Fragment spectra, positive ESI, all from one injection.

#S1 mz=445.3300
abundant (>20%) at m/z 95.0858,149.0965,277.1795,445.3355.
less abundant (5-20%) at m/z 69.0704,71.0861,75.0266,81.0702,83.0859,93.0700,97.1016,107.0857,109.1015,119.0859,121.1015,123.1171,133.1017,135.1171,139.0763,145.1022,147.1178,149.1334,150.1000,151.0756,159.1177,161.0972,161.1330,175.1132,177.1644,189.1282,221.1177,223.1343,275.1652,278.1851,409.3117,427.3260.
Fragments with one fitting formula: 161.1330 C12H17+, 159.1177 C12H15+, 149.1334 C11H17+, 149.0965 C10H13O+, 147.1178 C11H15+, 145.1022 C11H13+, 139.0763 C8H11O2+, 135.1171 C10H15+, 133.1017 C10H13+, 123.1171 C9H15+, 121.1015 C9H13+, 119.0859 C9H11+, 109.1015 C8H13+, 107.0857 C8H11+, 97.1016 C7H13+, 95.0858 C7H11+, 93.0700 C7H9+, 83.0859 C6H11+, 81.0702 C6H9+, 71.0861 C5H11+, 69.0704 C5H9+. Formula candidates: C28H45O4+ 0.36. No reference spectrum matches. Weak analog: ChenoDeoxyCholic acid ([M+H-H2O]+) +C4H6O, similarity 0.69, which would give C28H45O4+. RT = 295 s

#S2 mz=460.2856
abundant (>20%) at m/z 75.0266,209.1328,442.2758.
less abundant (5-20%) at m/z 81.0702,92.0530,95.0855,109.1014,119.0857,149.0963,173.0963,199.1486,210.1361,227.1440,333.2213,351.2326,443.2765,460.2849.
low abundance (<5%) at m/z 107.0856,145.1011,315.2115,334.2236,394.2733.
Precursor loses H2O to 442.2758. Fragments with one fitting formula: 119.0857 C9H11+, 109.1014 C8H13+, 95.0855 C7H11+, 81.0702 C6H9+. Formula candidates: C27H42NO3S+ 0.20. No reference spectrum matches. RT = 280 s

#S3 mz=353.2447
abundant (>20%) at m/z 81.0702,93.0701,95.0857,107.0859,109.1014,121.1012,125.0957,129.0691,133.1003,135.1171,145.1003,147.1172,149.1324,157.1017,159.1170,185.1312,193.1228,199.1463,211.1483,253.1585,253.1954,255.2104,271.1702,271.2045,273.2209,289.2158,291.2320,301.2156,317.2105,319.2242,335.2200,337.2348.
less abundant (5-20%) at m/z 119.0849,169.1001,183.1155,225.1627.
Fragments with one fitting formula: 159.1170 C12H15+, 157.1017 C12H13+, 149.1324 C11H17+, 147.1172 C11H15+, 135.1171 C10H15+, 121.1012 C9H13+, 119.0849 C9H11+, 109.1014 C8H13+, 107.0859 C8H11+, 95.0857 C7H11+, 93.0701 C7H9+, 81.0702 C6H9+. Formula candidates: C19H33N2O4+ 0.16. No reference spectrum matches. RT = 253 s

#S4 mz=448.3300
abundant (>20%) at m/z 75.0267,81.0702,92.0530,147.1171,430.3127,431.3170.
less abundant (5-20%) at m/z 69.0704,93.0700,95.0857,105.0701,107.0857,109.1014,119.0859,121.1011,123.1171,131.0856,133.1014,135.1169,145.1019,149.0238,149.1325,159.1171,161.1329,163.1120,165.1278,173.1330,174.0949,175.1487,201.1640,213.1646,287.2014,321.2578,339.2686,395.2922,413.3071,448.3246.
Fragments with one fitting formula: 173.1330 C13H17+, 165.1278 C11H17O+, 161.1329 C12H17+, 159.1171 C12H15+, 149.1325 C11H17+, 147.1171 C11H15+, 145.1019 C11H13+, 135.1169 C10H15+, 133.1014 C10H13+, 131.0856 C10H11+, 123.1171 C9H15+, 121.1011 C9H13+, 119.0859 C9H11+, 109.1014 C8H13+, 107.0857 C8H11+, 105.0701 C8H9+, 95.0857 C7H11+, 93.0700 C7H9+, 81.0702 C6H9+, 69.0704 C5H9+. Formula: undetermined. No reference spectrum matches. RT = 279 s

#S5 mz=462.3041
abundant (>20%) at m/z 75.0267 [C3H7S+],92.0530 [C3H10NS+],215.1798 [C16H23+],325.2527 [C23H33O+ loss of C4H11NO2S],462.3042 [precursor].
less abundant (5-20%) at m/z 95.0857 [C7H11+],107.0856 [C8H11+],119.0857 [C9H11+],147.1169 [C11H15+],149.0963 [C10H13O+],326.2561,335.2373 [C24H31O+ loss of C3H13NO2S],353.2479 [C24H33O2+ loss of C3H11NOS],371.2589 [C24H35O3+ loss of C3H9NS].
low abundance (<5%) at m/z 109.1014 [C8H13+],121.1013 [C9H13+],159.1172 [C12H15+],229.1590 [C16H21O+],414.3005 [C26H40NO3+ loss of CH4S].
Likely formula C27H43NO3S ([M+H]+, ion C27H44NO3S+). RT = 293 s

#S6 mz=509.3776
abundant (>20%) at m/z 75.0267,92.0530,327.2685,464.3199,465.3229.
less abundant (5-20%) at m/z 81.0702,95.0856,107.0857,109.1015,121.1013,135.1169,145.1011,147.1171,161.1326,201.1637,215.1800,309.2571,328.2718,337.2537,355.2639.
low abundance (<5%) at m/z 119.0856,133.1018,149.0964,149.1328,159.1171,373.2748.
Precursor loses C2H7N to 464.3199. Fragments with one fitting formula: 161.1326 C12H17+, 147.1171 C11H15+, 145.1011 C11H13+, 135.1169 C10H15+, 121.1013 C9H13+, 109.1015 C8H13+, 107.0857 C8H11+, 95.0856 C7H11+, 81.0702 C6H9+. Formula: undetermined. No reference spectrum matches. RT = 282 s

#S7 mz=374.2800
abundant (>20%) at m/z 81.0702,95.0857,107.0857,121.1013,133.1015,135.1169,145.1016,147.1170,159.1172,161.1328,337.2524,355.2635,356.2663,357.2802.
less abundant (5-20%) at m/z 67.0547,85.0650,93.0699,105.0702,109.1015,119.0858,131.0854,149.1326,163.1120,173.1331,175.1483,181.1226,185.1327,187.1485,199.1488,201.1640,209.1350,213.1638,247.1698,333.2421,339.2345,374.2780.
Fragments with one fitting formula: 173.1331 C13H17+, 161.1328 C12H17+, 159.1172 C12H15+, 149.1326 C11H17+, 147.1170 C11H15+, 145.1016 C11H13+, 135.1169 C10H15+, 133.1015 C10H13+, 131.0854 C10H11+, 121.1013 C9H13+, 119.0858 C9H11+, 109.1015 C8H13+, 107.0857 C8H11+, 105.0702 C8H9+, 95.0857 C7H11+, 93.0699 C7H9+, 81.0702 C6H9+, 67.0547 C5H7+. Formula: undetermined. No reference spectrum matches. RT = 253 s

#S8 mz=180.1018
abundant (>20%) at m/z 180.1021 [precursor].
less abundant (5-20%) at m/z 56.9654,97.9915,120.0809 [C8H10N+ loss of C2H4O2],138.0915 [C8H12NO+ loss of C2H2O].
low abundance (<5%) at m/z 59.0498 [C3H7O+ loss of C7H7NO],105.0339 [C7H5O+ loss of C3H9NO],110.0966 [C7H12N+ loss of C3H2O2],111.9682,116.0021,116.9718,121.0649 [C8H9O+ loss of C2H5NO],121.0892 [C8H11N+•],121.1013 [C9H13+ loss of CHNO2],134.0123,134.0964 [C9H12N+ loss of CH2O2],136.1123 [C9H14N+ loss of CO2],139.0950,139.9881,162.0917 [C10H12NO+ loss of H2O],163.0953,163.1123.
The ion is C10H14NO2+. RT = 271 s

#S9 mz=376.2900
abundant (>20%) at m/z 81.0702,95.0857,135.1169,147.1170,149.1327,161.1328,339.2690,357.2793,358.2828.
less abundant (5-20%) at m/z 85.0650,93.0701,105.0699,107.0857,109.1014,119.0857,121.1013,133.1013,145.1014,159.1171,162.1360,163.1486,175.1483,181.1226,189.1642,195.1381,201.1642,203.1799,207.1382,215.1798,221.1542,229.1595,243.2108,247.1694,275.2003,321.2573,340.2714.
Fragments with one fitting formula: 163.1486 C12H19+, 161.1328 C12H17+, 159.1171 C12H15+, 149.1327 C11H17+, 147.1170 C11H15+, 145.1014 C11H13+, 135.1169 C10H15+, 133.1013 C10H13+, 121.1013 C9H13+, 119.0857 C9H11+, 109.1014 C8H13+, 107.0857 C8H11+, 105.0699 C8H9+, 95.0857 C7H11+, 93.0701 C7H9+, 81.0702 C6H9+. Formula: undetermined. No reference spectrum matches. RT = 263 s

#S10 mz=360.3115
abundant (>20%) at m/z 71.0860 [C5H11+],81.0702 [C6H9+],95.0858 [C7H11+],99.0806 [C6H11O+],147.1170 [C11H15+],279.2318 [C18H31O2+ loss of C2H11NO2],297.2422 [C18H33O3+ loss of C2H9NO],298.2458.
less abundant (5-20%) at m/z 67.0547 [C5H7+],83.0857 [C6H11+],93.0700 [C7H9+],96.0890,107.0858 [C8H11+],109.1014 [C8H13+],110.1048,119.0856 [C9H11+],121.1014 [C9H13+],123.1171 [C9H15+],131.0858 [C10H11+],133.1015 [C10H13+],135.1171 [C10H15+],136.1205,139.1118 [C9H15O+],145.1013 [C11H13+],148.1202,149.0963 [C10H13O+],149.1329 [C11H17+],163.1483 [C12H19+ loss of C8H23NO4],165.1277 [C11H17O+ loss of C9H25NO3],173.1326 [C13H17+ loss of C7H25NO4],243.2114 [C18H27+ loss of C2H15NO4],255.2101,261.2219 [C18H29O+ loss of C2H13NO3],273.2215,280.2346,301.2165.
Likely formula C20H38O4 ([M+NH4]+, ion C20H42NO4+). Likely class: Fatty Acyls. RT = 295 s

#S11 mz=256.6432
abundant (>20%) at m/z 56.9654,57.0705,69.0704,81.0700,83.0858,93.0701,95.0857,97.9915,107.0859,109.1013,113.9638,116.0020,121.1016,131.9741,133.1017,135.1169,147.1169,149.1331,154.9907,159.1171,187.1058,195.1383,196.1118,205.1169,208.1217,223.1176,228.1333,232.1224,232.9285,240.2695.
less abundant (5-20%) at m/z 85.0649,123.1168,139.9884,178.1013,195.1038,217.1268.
Formula: undetermined. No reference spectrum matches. RT = 256 s

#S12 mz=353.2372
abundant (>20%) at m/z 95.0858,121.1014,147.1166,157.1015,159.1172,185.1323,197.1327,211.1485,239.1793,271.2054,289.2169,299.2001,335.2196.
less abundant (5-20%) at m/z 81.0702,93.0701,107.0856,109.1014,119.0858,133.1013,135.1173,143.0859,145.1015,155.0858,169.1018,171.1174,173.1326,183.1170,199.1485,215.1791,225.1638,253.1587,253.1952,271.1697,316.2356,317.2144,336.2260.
Fragments with one fitting formula: 173.1326 C13H17+, 159.1172 C12H15+, 147.1166 C11H15+, 145.1015 C11H13+, 143.0859 C11H11+, 135.1173 C10H15+, 133.1013 C10H13+, 121.1014 C9H13+, 119.0858 C9H11+, 109.1014 C8H13+, 107.0856 C8H11+, 95.0858 C7H11+, 93.0701 C7H9+, 81.0702 C6H9+. Formula: undetermined. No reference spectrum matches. RT = 252 s

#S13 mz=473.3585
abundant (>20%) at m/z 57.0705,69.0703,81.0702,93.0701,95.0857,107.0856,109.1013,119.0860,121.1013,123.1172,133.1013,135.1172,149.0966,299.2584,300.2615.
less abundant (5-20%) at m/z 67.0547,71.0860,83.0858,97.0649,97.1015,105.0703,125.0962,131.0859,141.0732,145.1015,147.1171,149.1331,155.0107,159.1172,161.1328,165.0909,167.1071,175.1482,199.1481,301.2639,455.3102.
Fragments with one fitting formula: 161.1328 C12H17+, 159.1172 C12H15+, 149.1331 C11H17+, 149.0966 C10H13O+, 147.1171 C11H15+, 145.1015 C11H13+, 135.1172 C10H15+, 133.1013 C10H13+, 131.0859 C10H11+, 123.1172 C9H15+, 121.1013 C9H13+, 119.0860 C9H11+, 109.1013 C8H13+, 107.0856 C8H11+, 105.0703 C8H9+, 97.1015 C7H13+, 95.0857 C7H11+, 93.0701 C7H9+, 83.0858 C6H11+, 81.0702 C6H9+, 71.0860 C5H11+, 69.0703 C5H9+, 67.0547 C5H7+, 57.0705 C4H9+. Formula: undetermined. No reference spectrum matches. RT = 306 s

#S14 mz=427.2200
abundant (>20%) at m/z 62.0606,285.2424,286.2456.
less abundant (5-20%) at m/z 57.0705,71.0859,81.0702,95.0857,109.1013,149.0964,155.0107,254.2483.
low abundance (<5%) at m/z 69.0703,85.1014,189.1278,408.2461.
Fragments with one fitting formula: 109.1013 C8H13+, 95.0857 C7H11+, 81.0702 C6H9+, 71.0859 C5H11+, 62.0606 C2H8NO+, 57.0705 C4H9+. Formula: undetermined. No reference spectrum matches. RT = 290 s

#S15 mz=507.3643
abundant (>20%) at m/z 75.0267 [C3H7S+],92.0530 [C3H10NS+],325.2527 [C23H33O+ loss of C6H18N2O2S],462.3043 [C27H44NO3S+ loss of C2H7N],463.3076.
less abundant (5-20%) at m/z 81.0701 [C6H9+],93.0700 [C7H9+],95.0858 [C7H11+],107.0857 [C8H11+],109.1014 [C8H13+],119.0858 [C9H11+],121.1012 [C9H13+],123.1169 [C9H15+],133.1015 [C10H13+],145.1013 [C11H13+],147.1169 [C11H15+],148.0611,149.0964 [C10H13O+],161.1325 [C12H17+],173.1325 [C13H17+],187.1121 [C13H15O+],187.1484 [C14H19+],203.1072 [C13H15O2+],213.1642 [C16H21+],215.1799 [C16H23+],326.2560,335.2355 [C16H35N2O3S+ loss of C13H16],353.2483,467.3134.
Ion formula probably C29H51N2O3S+. RT = 294 s

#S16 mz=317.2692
abundant (>20%) at m/z 55.0548 [C4H7+],57.0704 [C4H9+],69.0703 [C5H9+],81.0701 [C6H9+],83.0858 [C6H11+],95.0857 [C7H11+],97.1013 [C7H13+],109.1013 [C8H13+],111.1170 [C8H15+],121.1014 [C9H13+ loss of C9H24O4],123.1169 [C9H15+ loss of C9H22O4],133.1013 [C10H13+ loss of C8H24O4],147.1170 [C11H15+ loss of C7H22O4],149.1326 [C11H17+ loss of C7H20O4],159.1171 [C12H15+ loss of C6H22O4],161.1327 [C12H17+ loss of C6H20O4],245.2266 [C18H29+ loss of H8O4],253.1951,263.2369 [C18H31O+ loss of 3 H2O].
less abundant (5-20%) at m/z 67.0547 [C5H7+],71.0860 [C5H11+],93.0699 [C7H9+],107.0857 [C8H11+],119.0857 [C9H11+ loss of C9H26O4],125.1326 [C9H17+ loss of C9H20O4],135.1169 [C10H15+ loss of C8H22O4],151.1121 [C10H15O+ loss of C8H22O3],163.1485 [C12H19+ loss of C6H18O4],165.1276 [C11H17O+ loss of C7H20O3],175.1484,179.1434,189.1640,193.1591,211.1484,224.1248,254.1989.
[M+H]+ of C18H36O4; a weak lead is 9,10-Dihydroxystearic acid, CCCCCCCCC(O)C(O)CCCCCCCC(=O)O or something close to it. Likely class: Fatty Acyls. RT = 283 s.
Ranked candidates for C18H36O4 [M+H]+: 9,10-Dihydroxystearic acid, CCCCCCCCC(O)C(O)CCCCCCCC(=O)O 0.11 | 9,18-dihydroxyoctadecanoic acid, O=C(O)CCCCCCCC(O)CCCCCCCCCO 0.05 | 9,12-dihydroxy stearic acid, CCCCCCC(O)CCC(O)CCCCCCCC(=O)O 0.04 | 8,10-dihydroxyoctadecanoic acid, CCCCCCCCC(O)CC(O)CCCCCCC(=O)O 0.04 | other 0.76

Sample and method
Organism or sample type: Rattus norvegicus
MS platform: Q Exactive
Preparation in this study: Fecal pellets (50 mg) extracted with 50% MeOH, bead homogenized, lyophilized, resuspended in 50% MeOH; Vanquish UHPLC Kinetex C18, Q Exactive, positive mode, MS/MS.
Material: feces
Dataset: ONR RatStudy
Repository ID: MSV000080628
